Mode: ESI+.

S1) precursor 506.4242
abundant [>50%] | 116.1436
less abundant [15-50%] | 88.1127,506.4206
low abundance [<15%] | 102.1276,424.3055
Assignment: Small ions: 116.1436 C7H18N+, 102.1276 C6H16N+, 88.1127 C5H14N+. Formula candidates: C28H60NO4S+, score 0.08. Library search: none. RT 12.3 min.

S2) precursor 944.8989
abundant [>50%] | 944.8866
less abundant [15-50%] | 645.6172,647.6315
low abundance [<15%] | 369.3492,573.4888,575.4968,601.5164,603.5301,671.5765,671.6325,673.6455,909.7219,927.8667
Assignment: Best ion formula, uncertain: C61H118NO5+. RT 11.6 min.
Annotated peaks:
645.6172: C43H81O3+
647.6315: C43H83O3+
671.6325: C45H83O3+

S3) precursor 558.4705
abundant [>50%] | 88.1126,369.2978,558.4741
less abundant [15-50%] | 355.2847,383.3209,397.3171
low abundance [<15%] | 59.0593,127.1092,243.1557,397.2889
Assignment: Best ion formula, uncertain: C32H64NO6+. (p = 0.66). RT 11.2 min.
Annotated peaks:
355.2847: C21H39O4+
558.4741: precursor

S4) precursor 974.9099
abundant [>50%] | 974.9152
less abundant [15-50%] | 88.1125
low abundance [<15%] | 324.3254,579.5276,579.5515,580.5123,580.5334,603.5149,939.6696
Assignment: Best ion formula, uncertain: C62H120NO6+. (p = 0.72). RT 10.9 min.
Annotated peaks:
324.3254: C21H42NO+
580.5334: C36H70NO4+
974.9152: precursor

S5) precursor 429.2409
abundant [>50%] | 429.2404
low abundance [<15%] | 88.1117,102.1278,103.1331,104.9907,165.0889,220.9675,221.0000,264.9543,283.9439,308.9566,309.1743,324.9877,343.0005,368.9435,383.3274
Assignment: Small ions: 102.1278 C6H16N+, 88.1117 C5H14N+. Formula: undetermined. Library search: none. RT 13.6 min.

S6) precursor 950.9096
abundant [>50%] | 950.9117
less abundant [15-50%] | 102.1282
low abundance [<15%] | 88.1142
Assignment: Best ion formula, uncertain: C60H120NO6+. (p = 0.82). RT 11.0 min.

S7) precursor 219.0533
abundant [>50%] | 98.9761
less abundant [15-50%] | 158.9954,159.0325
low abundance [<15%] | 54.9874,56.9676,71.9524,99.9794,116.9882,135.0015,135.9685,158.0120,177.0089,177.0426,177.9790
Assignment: Likely metal adduct ion. (p = 0.60). RT 11.7 min.

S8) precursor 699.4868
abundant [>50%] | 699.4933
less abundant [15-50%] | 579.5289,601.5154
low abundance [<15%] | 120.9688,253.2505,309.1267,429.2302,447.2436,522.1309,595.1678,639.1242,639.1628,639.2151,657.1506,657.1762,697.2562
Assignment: Formula candidates: C39H73O6P2+, score 0.19. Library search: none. RT 11.7 min.

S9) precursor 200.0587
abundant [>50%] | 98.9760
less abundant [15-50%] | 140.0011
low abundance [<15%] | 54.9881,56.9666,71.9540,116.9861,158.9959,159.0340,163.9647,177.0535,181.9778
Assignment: Probably not a sample metabolite as such: calcium adduct ion, CaC7H14NO3+. (p = 0.58). RT 11.6 min.

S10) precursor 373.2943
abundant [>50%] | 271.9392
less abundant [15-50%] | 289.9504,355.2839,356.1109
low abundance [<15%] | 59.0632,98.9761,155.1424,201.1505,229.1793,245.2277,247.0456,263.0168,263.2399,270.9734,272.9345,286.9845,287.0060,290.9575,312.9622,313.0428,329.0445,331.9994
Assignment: Best ion formula, uncertain: C21H41O5+. Much of the strong signal is not assigned to this ion. RT 14.1 min.

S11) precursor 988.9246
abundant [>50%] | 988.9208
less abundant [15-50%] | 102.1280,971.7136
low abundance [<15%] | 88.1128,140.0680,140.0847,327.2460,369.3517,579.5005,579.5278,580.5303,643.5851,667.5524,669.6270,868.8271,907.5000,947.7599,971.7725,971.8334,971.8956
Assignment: Best ion formula, uncertain: C63H122NO6+. RT 10.9 min.

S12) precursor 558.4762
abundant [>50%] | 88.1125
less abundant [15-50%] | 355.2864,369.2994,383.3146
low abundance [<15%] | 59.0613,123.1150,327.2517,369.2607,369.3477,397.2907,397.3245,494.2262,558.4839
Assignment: Best ion formula, uncertain: C32H64NO6+. (p = 0.66). RT 11.4 min.
Annotated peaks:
355.2864: C21H39O4+
369.2994: C22H41O4+
383.3146: C23H43O4+

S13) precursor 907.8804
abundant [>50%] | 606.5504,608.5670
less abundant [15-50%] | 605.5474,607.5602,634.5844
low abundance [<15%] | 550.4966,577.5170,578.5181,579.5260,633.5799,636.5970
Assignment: Best ion formula, uncertain: C57H115N2O5+. This ion alone may not settle the call. RT 11.1 min.

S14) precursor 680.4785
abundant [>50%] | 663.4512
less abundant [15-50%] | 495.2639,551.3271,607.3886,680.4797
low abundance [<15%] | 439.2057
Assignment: Likely Tris(2,4-di-tert-butylphenyl)phosphate, CC(C)(C)c1ccc(OP(=O)(Oc2ccc(C(C)(C)C)cc2C(C)(C)C)Oc2ccc(C(C)(C)C)cc2C(C)(C)C)c(C(C)(C)C)c1 or a close isomer (C42H63O4P, [M+NH4]+). Likely class: Organic phosphoric acids and derivatives. (p = 0.78). RT 13.5 min.
Annotated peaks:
495.2639: C30H40O4P+
551.3271: C34H48O4P+
607.3886: C38H56O4P+ (loss of C4H11N)
663.4512: C42H64O4P+ (loss of NH3)
680.4797: precursor
Ranked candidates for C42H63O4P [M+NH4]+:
36% Tris(2,4-di-tert-butylphenyl)phosphate, CC(C)(C)c1ccc(OP(=O)(Oc2ccc(C(C)(C)C)cc2C(C)(C)C)Oc2ccc(C(C)(C)C)cc2C(C)(C)C)c(C(C)(C)C)c1
4% tris(3,5-ditert-butylphenyl) phosphate, CC(C)(C)c1cc(OP(=O)(Oc2cc(C(C)(C)C)cc(C(C)(C)C)c2)Oc2cc(C(C)(C)C)cc(C(C)(C)C)c2)cc(C(C)(C)C)c1
60% not listed

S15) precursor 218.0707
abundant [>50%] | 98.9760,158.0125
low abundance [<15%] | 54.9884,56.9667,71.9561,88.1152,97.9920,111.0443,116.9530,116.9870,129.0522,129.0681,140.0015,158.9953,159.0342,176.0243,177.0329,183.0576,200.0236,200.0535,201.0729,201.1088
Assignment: Probably not a sample metabolite as such: calcium adduct ion, CaC7H16NO4+. (p = 0.62). RT 11.3 min.

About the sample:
Run type: pooled QC
Method: positive mode
Project: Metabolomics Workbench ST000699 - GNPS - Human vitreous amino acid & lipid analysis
